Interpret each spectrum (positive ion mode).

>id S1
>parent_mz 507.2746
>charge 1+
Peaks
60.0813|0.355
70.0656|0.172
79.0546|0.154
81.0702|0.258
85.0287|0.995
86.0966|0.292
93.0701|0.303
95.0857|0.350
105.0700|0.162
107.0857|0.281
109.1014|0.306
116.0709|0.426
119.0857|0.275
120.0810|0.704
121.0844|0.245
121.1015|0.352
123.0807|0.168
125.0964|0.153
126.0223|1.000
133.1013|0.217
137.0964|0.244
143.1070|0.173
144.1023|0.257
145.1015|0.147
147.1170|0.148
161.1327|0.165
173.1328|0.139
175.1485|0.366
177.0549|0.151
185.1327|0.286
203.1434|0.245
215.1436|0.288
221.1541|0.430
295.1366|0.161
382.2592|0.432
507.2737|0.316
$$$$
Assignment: Ion C23H43N2O8S+, likely [M+H]+ of C23H42N2O8S; structure open. Estimated probability 0.73. Elutes at 3.2 min.
Possible structures for C23H42N2O8S [M+H]+ (probability): C[N+](C)(C)CC(CC(=O)[O-])OC(=O)CCCCCCCC=CCCCC(=O)NCCS(=O)(=O)O (in silico): 0.11; not listed: 0.89

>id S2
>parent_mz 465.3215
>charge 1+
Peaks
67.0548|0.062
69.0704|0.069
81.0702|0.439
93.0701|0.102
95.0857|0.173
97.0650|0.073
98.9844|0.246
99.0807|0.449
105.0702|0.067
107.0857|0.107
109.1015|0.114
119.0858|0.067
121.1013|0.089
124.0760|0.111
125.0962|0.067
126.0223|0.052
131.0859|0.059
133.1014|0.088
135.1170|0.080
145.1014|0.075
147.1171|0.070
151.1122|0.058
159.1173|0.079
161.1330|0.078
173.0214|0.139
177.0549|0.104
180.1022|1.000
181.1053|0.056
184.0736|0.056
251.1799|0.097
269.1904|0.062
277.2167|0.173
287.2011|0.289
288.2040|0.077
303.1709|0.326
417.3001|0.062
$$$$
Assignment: Best ion formula, uncertain: C27H45O6+. Estimated probability 0.69. Elutes at 3.2 min.

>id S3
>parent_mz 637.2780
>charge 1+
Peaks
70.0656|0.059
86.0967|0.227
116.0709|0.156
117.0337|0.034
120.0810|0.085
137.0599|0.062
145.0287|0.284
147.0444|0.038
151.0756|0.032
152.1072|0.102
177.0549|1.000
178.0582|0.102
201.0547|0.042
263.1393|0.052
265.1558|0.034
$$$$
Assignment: Small ions: 152.1072 C9H14NO+, 116.0709 C5H10NO2+, 86.0967 C5H12N+. Often a marker: 86.0967 (leucine or isoleucine immonium); isomers are possible. No formula scored well. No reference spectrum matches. Elutes at 3.2 min.

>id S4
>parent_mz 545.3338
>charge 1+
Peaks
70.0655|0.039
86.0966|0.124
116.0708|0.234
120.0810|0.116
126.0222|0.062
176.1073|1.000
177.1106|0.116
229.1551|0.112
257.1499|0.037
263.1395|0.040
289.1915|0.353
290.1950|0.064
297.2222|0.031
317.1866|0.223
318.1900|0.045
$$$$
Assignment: Ion C29H45N4O6+, likely [M+H]+ of C29H44N4O6; structure open. Estimated probability 0.76. Elutes at 3.2 min.

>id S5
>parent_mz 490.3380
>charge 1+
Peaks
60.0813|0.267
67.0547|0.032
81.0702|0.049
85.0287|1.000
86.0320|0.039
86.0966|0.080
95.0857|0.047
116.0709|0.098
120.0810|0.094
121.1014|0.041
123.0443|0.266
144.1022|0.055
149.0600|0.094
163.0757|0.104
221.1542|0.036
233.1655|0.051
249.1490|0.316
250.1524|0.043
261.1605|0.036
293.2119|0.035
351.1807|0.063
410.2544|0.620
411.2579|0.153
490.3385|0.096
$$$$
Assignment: Tentatively the lipid CAR 18:1;O4 (C25H47NO8, [M+H]+). Estimated probability 0.90. Elutes at 3.2 min.

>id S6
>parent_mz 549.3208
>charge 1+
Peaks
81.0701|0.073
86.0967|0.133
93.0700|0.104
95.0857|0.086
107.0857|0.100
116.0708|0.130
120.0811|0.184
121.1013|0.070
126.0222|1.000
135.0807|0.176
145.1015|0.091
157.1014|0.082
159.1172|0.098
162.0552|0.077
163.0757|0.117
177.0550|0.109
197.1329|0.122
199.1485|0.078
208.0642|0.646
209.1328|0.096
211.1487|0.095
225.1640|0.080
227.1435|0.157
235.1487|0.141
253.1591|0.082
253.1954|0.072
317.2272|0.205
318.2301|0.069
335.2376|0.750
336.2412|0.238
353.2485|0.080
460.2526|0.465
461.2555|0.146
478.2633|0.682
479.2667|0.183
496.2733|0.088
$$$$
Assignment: Best ion formula, uncertain: C26H49N2O8S+. Another ion of the same compound would help confirm this. Estimated probability 0.82. Elutes at 3.2 min.

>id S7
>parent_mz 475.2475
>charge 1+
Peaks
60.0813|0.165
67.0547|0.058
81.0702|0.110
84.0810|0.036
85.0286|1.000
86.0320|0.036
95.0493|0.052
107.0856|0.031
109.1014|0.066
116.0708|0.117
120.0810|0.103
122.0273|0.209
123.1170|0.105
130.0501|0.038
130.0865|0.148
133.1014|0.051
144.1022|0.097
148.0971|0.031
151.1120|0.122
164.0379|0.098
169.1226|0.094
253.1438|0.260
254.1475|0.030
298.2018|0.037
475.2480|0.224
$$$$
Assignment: Ion C22H39N2O7S+, likely [M+H]+ of C22H38N2O7S; structure open. Estimated probability 0.78. Elutes at 3.2 min.
Possible structures for C22H38N2O7S [M+H]+ (probability): CCCCCC=CC(CC(=O)OC(CC(=O)[O-])C[N+](C)(C)C)SCC(NC(C)=O)C(=O)O (in silico): 0.15; not listed: 0.85

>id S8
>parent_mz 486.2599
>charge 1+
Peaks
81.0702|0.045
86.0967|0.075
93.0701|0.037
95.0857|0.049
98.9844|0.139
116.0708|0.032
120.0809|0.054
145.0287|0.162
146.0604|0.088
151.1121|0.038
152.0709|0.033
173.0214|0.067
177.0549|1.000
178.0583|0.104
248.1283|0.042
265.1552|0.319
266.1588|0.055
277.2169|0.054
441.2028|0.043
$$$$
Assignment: Small ions: 120.0809 C8H10N+, 86.0967 C5H12N+. No formula scored well. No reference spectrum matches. Elutes at 3.2 min.

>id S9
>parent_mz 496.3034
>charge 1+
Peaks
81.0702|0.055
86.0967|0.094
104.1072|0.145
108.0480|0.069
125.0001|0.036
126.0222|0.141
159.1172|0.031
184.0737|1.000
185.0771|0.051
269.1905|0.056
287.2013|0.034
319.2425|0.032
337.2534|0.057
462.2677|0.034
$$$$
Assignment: Ion C23H47NO8P+, likely [M+H]+ of C23H46NO8P; structure open. Class: Glycerophospholipids. Estimated probability 0.93. Elutes at 3.3 min.

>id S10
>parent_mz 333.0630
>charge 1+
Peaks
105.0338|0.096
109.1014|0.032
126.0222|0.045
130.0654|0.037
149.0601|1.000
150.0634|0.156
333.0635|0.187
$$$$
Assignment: Likely Sulfadimethoxine, COc1cc(NS(=O)(=O)c2ccc(N)cc2)nc(OC)n1 (C12H14N4O4S, [M+Na]+). Class: Benzene and substituted derivatives. Another ion of the same compound would help confirm this. Estimated probability 0.74. Elutes at 3.3 min.

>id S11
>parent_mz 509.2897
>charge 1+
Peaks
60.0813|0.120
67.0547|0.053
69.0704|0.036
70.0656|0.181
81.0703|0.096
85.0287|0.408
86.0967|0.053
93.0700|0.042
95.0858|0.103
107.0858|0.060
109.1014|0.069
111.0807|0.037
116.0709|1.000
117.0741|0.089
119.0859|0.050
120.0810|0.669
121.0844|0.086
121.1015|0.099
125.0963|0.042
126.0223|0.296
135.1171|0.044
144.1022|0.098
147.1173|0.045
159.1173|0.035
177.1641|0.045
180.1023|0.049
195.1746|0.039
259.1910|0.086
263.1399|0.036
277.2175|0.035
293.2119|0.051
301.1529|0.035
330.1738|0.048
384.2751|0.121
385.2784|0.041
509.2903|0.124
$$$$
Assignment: Ion C23H45N2O8S+, likely [M+H]+ of C23H44N2O8S; structure open. Estimated probability 0.76. Elutes at 3.3 min.
Possible structures for C23H44N2O8S [M+H]+ (probability): C[N+](C)(C)CC(CC(=O)[O-])OC(=O)CCCCCCCCCCCCC(=O)NCCS(=O)(=O)O (in silico): 0.19; not listed: 0.81

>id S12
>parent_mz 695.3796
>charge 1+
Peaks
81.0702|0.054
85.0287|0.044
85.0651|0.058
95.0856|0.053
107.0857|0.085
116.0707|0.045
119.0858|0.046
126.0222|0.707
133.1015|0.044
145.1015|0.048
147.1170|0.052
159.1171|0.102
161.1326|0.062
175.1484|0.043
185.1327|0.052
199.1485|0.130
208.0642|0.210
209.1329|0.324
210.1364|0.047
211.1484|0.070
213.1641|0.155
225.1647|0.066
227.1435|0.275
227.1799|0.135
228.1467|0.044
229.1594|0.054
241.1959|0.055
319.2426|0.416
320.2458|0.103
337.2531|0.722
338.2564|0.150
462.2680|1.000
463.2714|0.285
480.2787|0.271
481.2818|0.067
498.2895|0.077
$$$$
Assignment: Ion formula C32H59N2O12S+; adduct and structure open. Estimated probability 0.93. Elutes at 3.3 min.

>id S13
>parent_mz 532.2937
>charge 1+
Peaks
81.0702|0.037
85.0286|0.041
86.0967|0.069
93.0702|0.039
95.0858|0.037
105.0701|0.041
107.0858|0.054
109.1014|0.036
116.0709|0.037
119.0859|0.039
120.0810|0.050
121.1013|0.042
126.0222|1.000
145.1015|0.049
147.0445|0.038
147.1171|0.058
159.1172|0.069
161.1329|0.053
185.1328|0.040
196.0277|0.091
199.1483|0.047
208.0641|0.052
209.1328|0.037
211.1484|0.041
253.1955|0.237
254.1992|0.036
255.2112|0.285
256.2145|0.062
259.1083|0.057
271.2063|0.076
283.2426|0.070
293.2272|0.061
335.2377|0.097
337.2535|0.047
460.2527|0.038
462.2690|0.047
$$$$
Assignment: Ion C26H46NO8S+, likely [M+H]+ of C26H45NO8S; structure open. Class: Steroids and steroid derivatives. Estimated probability 0.90. Elutes at 3.3 min.

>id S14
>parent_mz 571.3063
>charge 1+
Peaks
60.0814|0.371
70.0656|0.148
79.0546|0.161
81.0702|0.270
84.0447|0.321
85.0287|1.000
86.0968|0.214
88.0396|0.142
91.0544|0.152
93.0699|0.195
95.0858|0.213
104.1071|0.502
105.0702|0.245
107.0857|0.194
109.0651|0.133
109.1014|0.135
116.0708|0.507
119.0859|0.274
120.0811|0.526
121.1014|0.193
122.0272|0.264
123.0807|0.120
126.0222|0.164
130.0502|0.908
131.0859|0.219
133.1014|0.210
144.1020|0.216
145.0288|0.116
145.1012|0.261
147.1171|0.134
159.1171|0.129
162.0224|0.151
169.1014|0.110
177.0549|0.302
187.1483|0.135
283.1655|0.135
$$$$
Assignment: Small ions: 130.0502 C5H8NO3+, 120.0811 C8H10N+, 85.0287 C4H5O2+. Often a marker: 120.0811 (phenylalanine immonium), 85.0287 (the acylcarnitine marker); isomers are possible. Tentative formulas, best first: C28H47N2O8S+, score 0.20. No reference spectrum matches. Elutes at 3.3 min.

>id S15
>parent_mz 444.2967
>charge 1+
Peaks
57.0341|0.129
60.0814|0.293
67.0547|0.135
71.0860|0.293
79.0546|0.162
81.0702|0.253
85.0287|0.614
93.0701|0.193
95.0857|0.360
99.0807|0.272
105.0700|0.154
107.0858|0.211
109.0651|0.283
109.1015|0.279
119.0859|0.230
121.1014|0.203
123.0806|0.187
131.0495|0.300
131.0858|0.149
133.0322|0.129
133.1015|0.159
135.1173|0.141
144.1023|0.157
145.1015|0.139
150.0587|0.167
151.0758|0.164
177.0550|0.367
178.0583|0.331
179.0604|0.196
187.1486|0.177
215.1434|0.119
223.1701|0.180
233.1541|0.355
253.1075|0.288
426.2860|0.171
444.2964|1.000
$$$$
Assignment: Mass differences fit H2O to 426.2860. Best ion formula, uncertain: C23H42NO7+. This spectrum alone may not be enough to confirm it. Estimated probability 0.53. Elutes at 3.3 min.

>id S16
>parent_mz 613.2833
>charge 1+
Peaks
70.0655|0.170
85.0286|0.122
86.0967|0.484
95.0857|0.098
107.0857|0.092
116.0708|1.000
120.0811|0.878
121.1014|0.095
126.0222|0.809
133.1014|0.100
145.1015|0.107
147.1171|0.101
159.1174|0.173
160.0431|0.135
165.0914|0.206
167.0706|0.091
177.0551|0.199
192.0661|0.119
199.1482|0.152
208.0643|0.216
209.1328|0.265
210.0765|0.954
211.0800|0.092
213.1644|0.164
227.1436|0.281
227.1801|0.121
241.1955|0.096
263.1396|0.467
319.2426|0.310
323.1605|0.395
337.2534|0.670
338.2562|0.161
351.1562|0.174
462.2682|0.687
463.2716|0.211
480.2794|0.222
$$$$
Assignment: Tentatively 3-Sulfocholyltaurine, CC(CCC(=O)NCCS(=O)(=O)O)C1CCC2C3C(O)CC4CC(OS(=O)(=O)O)CCC4(C)C3CC(O)C12C or a related isomer (C26H45NO10S2, [M+NH4]+). Class: Steroids and steroid derivatives. This scan alone may not settle the call. Estimated probability 0.52. Elutes at 3.3 min.
Possible structures for C26H45NO10S2 [M+NH4]+ (probability): 3-Sulfocholyltaurine, CC(CCC(=O)NCCS(=O)(=O)O)C1CCC2C3C(O)CC4CC(OS(=O)(=O)O)CCC4(C)C3CC(O)C12C: 0.29; CC(CCC(=O)NCCS(=O)(=O)O)C1CCC2C3C(OS(=O)(=O)O)CC4CC(O)CCC4(C)C3CC(O)C12C: 0.08; not listed: 0.63

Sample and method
Species: Mus musculus
MS platform: Q Exactive
Method: C18 positive mode DDA Q Exactive
Material: feces
Data set: Maternal Infant Mouse Antibiotics
Tags: antibiotics, milk
Repository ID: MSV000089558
